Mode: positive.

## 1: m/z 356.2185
Big peaks, above 30% of base peak: 354.2013	347.1988	337.2005	337.1502	334.1664	327.1934 [C16H27N2O5+]	324.6552	319.2188	317.1358	307.1633 [C16H23N2O4+]	289.1429	285.2159 [C15H29N2O3+]	226.1678	225.1616 [C12H21N2O2+]	221.1360	219.1073	215.1789 [C16H23+]	213.1557	203.1440 [C14H19O+]	199.1142	187.1477 [C14H19+]	183.1201	173.1304 [C13H17+]	165.0159	157.0984 [C7H13N2O2+]	156.0914	149.0909 [C5H13N2O3+]	147.1168 [C11H15+]	146.1034	145.0989 [C6H13N2O2+]	133.1018 [C10H13+]	131.0819 [C5H11N2O2+]	110.9681	110.9534	107.0849 [C8H11+]	105.0678
What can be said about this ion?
Tentative composition C17H30N3O5+. The call may need more than this one scan. Observed at 3.3 min.

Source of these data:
Organism: Cyanobacteria
Mass spectrometer: maXis
Study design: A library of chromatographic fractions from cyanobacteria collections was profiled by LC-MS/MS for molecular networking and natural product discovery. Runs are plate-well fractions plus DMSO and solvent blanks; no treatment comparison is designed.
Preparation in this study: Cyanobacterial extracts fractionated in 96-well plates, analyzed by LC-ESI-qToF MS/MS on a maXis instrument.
Sample metadata: method: LC-ESI-qToF MS/MS, maXis
Dataset: Cyanobacteria
